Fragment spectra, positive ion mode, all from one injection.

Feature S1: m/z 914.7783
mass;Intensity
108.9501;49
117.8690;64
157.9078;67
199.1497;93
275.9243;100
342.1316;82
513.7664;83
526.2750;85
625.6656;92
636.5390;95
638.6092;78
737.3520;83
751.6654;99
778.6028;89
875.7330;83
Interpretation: Ion formula C57H104NO7+; adduct and structure open. A better scan would help confirm this. Much of the strong signal is not assigned to this ion. It comes off at 98 s. CE 35.

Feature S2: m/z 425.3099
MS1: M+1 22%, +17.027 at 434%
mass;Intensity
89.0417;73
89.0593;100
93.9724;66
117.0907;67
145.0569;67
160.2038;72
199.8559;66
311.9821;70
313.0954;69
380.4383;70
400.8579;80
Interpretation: Tentative composition C21H45O8+. A better scan would help confirm this. Much of the strong signal is not assigned to this ion. It comes off at 94 s. CE 35.

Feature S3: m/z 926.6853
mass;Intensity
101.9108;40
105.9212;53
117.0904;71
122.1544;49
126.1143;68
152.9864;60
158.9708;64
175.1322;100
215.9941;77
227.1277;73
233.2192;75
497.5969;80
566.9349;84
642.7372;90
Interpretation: Tentative composition C52H97NO10P+. A better scan would help confirm this. Much of the strong signal is not assigned to this ion. It comes off at 99 s. CE 35.

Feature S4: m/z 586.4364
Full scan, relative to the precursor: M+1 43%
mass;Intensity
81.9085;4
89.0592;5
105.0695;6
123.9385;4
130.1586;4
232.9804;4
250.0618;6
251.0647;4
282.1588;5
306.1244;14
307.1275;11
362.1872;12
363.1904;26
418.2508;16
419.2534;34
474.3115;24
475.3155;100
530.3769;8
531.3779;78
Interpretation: Tentative composition C36H61NO3P+. A better scan would help confirm this. Much of the strong signal is not assigned to this ion. It comes off at 99 s. CE 35.

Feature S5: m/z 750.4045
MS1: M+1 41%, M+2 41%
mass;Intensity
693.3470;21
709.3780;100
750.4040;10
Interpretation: Ranked ion formulas (unconfirmed): C39H60NO13+ (score 0.51, explains 91%). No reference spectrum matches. It comes off at 98 s. CE 35.

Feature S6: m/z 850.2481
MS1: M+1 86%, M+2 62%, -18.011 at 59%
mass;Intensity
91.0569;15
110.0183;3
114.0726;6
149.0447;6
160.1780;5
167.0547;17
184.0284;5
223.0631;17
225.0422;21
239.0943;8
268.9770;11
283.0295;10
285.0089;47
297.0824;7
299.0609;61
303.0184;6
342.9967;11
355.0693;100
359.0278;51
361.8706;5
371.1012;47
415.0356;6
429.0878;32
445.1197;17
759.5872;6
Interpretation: Likely siloxane background ion. Confidence 0.95. It comes off at 95 s. CE 35.

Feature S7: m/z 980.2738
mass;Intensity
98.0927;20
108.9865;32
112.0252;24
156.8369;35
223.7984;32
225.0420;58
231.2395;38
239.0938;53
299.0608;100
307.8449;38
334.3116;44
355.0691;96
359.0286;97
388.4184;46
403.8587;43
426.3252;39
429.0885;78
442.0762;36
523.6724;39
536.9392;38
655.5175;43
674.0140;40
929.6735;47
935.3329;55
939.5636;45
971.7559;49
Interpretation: Likely siloxane background ion. A better scan would help confirm this. Confidence 0.93. It comes off at 99 s. CE 35.

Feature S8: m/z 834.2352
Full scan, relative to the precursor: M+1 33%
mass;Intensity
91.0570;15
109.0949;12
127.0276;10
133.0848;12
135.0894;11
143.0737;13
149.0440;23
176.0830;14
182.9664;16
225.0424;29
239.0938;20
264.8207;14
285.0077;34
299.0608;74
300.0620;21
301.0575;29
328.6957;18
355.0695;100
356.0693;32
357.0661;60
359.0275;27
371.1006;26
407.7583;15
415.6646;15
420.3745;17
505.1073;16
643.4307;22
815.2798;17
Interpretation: Likely siloxane background ion. Confidence 0.95. It comes off at 97 s. CE 35.

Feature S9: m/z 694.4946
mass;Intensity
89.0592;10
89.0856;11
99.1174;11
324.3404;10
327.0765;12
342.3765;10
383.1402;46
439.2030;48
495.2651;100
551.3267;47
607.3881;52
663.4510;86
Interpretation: Neutral losses: CH5N to 663.4510. Formula: undetermined. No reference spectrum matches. It comes off at 98 s. CE 35.

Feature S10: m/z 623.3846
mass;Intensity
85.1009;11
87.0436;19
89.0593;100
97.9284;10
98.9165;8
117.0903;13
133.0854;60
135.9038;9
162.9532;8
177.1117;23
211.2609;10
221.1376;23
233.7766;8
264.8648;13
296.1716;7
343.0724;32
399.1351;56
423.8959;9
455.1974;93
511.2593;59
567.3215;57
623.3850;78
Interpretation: Neutral losses: C4H8 to 567.3215. Formula: undetermined. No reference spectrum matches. The spectrum may be mixed. It comes off at 99 s. CE 35.

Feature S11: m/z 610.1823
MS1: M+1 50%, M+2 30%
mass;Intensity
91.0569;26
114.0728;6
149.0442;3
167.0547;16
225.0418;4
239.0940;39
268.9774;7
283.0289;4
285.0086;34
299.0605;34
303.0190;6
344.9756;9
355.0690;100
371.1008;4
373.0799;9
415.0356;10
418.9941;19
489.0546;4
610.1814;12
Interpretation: Likely siloxane background ion. Confidence 0.95. It comes off at 97 s. CE 35.

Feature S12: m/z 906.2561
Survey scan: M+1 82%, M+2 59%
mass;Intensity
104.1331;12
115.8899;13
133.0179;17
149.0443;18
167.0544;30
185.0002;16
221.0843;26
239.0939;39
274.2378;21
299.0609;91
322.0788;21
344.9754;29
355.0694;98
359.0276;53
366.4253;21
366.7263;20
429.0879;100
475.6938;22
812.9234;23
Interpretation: Likely siloxane background ion. Confidence 0.95. It comes off at 98 s. CE 35.

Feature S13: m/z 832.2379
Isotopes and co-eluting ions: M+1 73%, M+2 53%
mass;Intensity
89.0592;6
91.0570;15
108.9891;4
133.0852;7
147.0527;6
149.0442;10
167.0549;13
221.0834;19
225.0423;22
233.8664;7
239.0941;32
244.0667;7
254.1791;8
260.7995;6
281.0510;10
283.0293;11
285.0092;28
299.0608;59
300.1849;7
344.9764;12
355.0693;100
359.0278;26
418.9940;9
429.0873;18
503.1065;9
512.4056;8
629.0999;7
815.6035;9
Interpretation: Formula: undetermined. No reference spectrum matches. It comes off at 96 s. CE 35.

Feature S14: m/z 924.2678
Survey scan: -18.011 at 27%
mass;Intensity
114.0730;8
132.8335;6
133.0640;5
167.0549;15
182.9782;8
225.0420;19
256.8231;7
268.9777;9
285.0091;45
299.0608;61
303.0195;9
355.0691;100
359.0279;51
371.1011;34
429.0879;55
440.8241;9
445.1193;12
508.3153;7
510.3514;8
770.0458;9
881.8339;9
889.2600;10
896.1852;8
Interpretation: Likely siloxane background ion. Confidence 0.95. It comes off at 94 s. CE 35.

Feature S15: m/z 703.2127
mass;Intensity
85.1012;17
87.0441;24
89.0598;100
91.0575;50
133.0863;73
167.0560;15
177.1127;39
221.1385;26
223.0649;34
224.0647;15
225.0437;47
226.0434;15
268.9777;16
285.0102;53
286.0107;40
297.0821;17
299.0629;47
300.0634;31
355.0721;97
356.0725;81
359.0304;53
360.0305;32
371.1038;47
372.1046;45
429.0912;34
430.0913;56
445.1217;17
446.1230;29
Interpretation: Formula: undetermined. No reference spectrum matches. The spectrum may be mixed. It comes off at 97 s. CE 35.

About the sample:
Source: Homo sapiens
Mass spectrometer: Obitrap ID-X Tribrid
Material: tibial bone
Decomposition stage: Fresh
Time: 2-10 days (fresh, pre-placement)
Method: HILIC, positive ESI, metabolomics
Clinical group: deceased body donor
Dataset: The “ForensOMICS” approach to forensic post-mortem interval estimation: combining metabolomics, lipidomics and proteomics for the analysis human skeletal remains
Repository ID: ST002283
